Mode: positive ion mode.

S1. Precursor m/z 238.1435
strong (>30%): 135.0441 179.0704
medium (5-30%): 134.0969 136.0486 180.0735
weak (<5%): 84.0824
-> C13H20NO3+; most likely C13H20NO3 as [M]+. No structure assigned. Retention time: 2.8 min.
Ranked candidates for C13H20NO3 [M]+: 35% 2-(4-methoxybenzoyl)oxyethyl-trimethylazanium, COc1ccc(C(=O)OCC[N+](C)(C)C)cc1; 27% 2-(2-methoxybenzoyl)oxyethyl-trimethylazanium, COc1ccccc1C(=O)OCC[N+](C)(C)C; 38% none of these
Fragment ions: m/z 179.0704 C10H11O3+ (C3H9N lost); m/z 135.0441 C8H7O2+; m/z 134.0969 C9H12N+

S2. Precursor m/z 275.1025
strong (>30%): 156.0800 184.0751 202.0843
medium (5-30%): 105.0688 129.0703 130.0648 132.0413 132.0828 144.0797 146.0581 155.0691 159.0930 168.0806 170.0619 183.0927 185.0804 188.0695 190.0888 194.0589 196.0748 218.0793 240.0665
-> Fragments with one fitting formula: 156.0800 C11H10N+, 130.0648 C9H8N+, 129.0703 C10H9+. Retention time: 1.6 min.

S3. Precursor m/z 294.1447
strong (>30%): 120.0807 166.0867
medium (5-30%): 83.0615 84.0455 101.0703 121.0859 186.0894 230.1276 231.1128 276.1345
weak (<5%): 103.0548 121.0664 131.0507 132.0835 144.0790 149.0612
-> Likely Gln-Phe, NC(=O)CCC(N)C(=O)NC(Cc1ccccc1)C(=O)O or a close isomer (C14H19N3O4, [M+H]+). Class: Carboxylic acids and derivatives. Retention time: 0.9 min.
Ranked candidates for C14H19N3O4 [M+H]+: 75% Gln-Phe, NC(=O)CCC(N)C(=O)NC(Cc1ccccc1)C(=O)O; 25% none of these
Fragment ions: m/z 276.1345 C14H18N3O3+ (H2O lost); m/z 231.1128 C13H15N2O2+ (CH5NO2 lost); m/z 230.1276 C13H16N3O+ (CH2O2 + H2O lost); m/z 166.0867 C9H12NO2+; m/z 120.0807 C8H10N+; m/z 101.0703 C4H9N2O+

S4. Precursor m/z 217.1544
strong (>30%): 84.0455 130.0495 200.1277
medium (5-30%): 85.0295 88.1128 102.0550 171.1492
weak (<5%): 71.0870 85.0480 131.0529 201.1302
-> Ion formula C10H21N2O3+; adduct and structure open. This ion alone may not settle the call. Retention time: 1.5 min.
Fragment ions: m/z 200.1277 C10H18NO3+ (NH3 lost); m/z 171.1492 C9H19N2O+ (CH2O2 lost); m/z 130.0495 C5H8NO3+ (C5H13N lost); m/z 102.0550 C4H8NO2+; m/z 88.1128 C5H14N+

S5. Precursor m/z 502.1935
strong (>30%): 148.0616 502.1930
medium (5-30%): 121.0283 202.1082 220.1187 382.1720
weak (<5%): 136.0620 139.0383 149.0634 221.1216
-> Tentative composition C23H28N5O8+. Retention time: 2.7 min.
Fragment ions: m/z 502.1930 C23H28N5O8+ precursor; m/z 382.1720 C16H24N5O6+; m/z 202.1082 C10H12N5+; m/z 148.0616 C6H6N5+; m/z 136.0620 C5H6N5+; m/z 121.0283 C7H5O2+

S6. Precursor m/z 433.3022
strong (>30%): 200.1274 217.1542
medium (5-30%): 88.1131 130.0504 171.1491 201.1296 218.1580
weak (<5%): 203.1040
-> C20H41N4O6+; most likely C10H20N2O3 as [2M+H]+. No structure assigned. This ion alone may not settle the call. Retention time: 1.5 min.
Fragment ions: m/z 217.1542 C10H21N2O3+; m/z 200.1274 C10H18NO3+; m/z 171.1491 C9H19N2O+; m/z 130.0504 C5H8NO3+

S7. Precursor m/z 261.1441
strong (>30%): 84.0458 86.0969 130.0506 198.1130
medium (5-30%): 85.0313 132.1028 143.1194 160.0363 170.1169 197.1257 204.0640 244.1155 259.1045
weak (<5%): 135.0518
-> Tentative composition C11H21N2O5+. This spectrum alone may not be enough to confirm it. Retention time: 1.0 min.
Fragment ions: m/z 198.1130 C10H16NO3+ (CH5NO2 lost); m/z 170.1169 C9H16NO2+ (C2H5NO3 lost); m/z 130.0506 C5H8NO3+; m/z 86.0969 C5H12N+

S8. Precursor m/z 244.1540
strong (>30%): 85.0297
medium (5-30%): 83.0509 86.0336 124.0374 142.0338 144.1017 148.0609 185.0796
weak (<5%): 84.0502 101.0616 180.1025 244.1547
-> Tentative composition C12H22NO4+. This spectrum alone may not be enough to confirm it. Retention time: 1.4 min.

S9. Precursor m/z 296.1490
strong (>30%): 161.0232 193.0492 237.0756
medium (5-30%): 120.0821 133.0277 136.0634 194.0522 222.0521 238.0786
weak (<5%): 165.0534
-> Tentatively COc1cc(C=CC(=O)OCC[N+](C)(C)C)cc(O)c1O (C15H22NO5, [M]+). Class: Cinnamic acids and derivatives. Retention time: 1.4 min.
Ranked candidates for C15H22NO5 [M]+: 68% COc1cc(C=CC(=O)OCC[N+](C)(C)C)cc(O)c1O; 32% none of these
Fragment ions: m/z 237.0756 C12H13O5+ (C3H9N lost); m/z 193.0492 C10H9O4+; m/z 161.0232 C9H5O3+; m/z 133.0277 C8H5O2+

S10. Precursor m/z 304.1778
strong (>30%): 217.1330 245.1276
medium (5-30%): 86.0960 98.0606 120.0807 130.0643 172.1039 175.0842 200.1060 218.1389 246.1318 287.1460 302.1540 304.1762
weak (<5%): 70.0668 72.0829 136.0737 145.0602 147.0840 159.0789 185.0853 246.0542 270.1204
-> Likely N=C(N)NCCCC1NC(=O)C(Cc2ccccc2)NC1=O or a close isomer (C15H21N5O2, [M+H]+). Class: Carboxylic acids and derivatives. Retention time: 0.9 min.
Ranked candidates for C15H21N5O2 [M+H]+: 73% N=C(N)NCCCC1NC(=O)C(Cc2ccccc2)NC1=O; 27% none of these
Fragment ions: m/z 304.1762 C15H22N5O2+ precursor; m/z 245.1276 C14H17N2O2+ (CH5N3 lost); m/z 217.1330 C13H17N2O+ (C2H5N3O lost); m/z 200.1060 C13H14NO+; m/z 175.0842 C8H9N5+•; m/z 130.0643 C9H8N+; m/z 120.0807 C8H10N+; m/z 98.0606 C5H8NO+; m/z 86.0960 C5H12N+

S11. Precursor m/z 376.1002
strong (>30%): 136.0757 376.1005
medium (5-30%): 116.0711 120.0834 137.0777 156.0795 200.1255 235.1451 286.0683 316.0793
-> Precursor loses C2H4O2 to 316.0793. Fragments with one fitting formula: 136.0757 C8H10NO+, 116.0711 C5H10NO2+. Retention time: 1.7 min.

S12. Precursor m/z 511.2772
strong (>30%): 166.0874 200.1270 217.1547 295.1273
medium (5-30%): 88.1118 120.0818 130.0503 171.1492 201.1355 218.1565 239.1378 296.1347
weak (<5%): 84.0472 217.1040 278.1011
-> Fragments with one fitting formula: 171.1492 C9H19N2O+, 130.0503 C5H8NO3+, 88.1118 C5H14N+. Retention time: 1.5 min.

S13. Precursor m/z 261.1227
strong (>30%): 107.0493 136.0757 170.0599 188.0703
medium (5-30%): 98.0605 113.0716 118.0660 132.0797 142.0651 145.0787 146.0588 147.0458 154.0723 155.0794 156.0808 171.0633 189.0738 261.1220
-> Likely cyclo(tyrosyl-prolyl), O=C1NC(Cc2ccc(O)cc2)C(=O)N2CCCC12 or a close isomer (C14H16N2O3, [M+H]+). Class: Carboxylic acids and derivatives. Retention time: 1.6 min.
Ranked candidates for C14H16N2O3 [M+H]+: 78% cyclo(tyrosyl-prolyl), O=C1NC(Cc2ccc(O)cc2)C(=O)N2CCCC12; 4% O=C1NC2CCCN(C2=O)C1Cc1ccc(O)cc1; 18% none of these
Fragment ions: m/z 261.1220 C14H17N2O3+ precursor; m/z 188.0703 C11H10NO2+ (C3H7NO lost); m/z 170.0599 C11H8NO+ (C3H9NO2 lost); m/z 156.0808 C11H10N+; m/z 142.0651 C10H8N+; m/z 136.0757 C8H10NO+; m/z 132.0797 C9H10N+; m/z 118.0660 C8H8N+; m/z 113.0716 C5H9N2O+; m/z 107.0493 C7H7O+; m/z 98.0605 C5H8NO+

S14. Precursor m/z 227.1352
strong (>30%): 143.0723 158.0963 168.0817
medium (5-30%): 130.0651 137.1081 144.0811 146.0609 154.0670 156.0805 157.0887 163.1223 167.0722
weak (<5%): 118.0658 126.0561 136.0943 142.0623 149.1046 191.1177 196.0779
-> Not annotated. Retention time: 1.9 min.

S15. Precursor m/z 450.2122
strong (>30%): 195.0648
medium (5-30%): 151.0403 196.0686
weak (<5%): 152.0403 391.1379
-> C23H32NO8+; most likely C23H32NO8 as [M]+. No structure assigned. Class: Benzene and substituted derivatives. Retention time: 2.4 min.
Ranked candidates for C23H32NO8 [M]+: 20% COc1cc(C(O)C(CO)Oc2ccc(C(=O)OCC[N+](C)(C)C)cc2OC)ccc1O (in silico); 80% none of these
Fragment ions: m/z 391.1379 C20H23O8+ (C3H9N lost); m/z 195.0648 C10H11O4+

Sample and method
Source given for the study: food metagenome
Acquired on: maXis
Preparation in this study: Standard ethanol extraction; C18 reversed-phase UHPLC; Bruker maXis Impact QTOF, positive polarity data-dependent LC-MS/MS.
Extract: ethanol
Method: dilution 1x
Study: GFOP - Food - Plate16 fruit/veg
Accession: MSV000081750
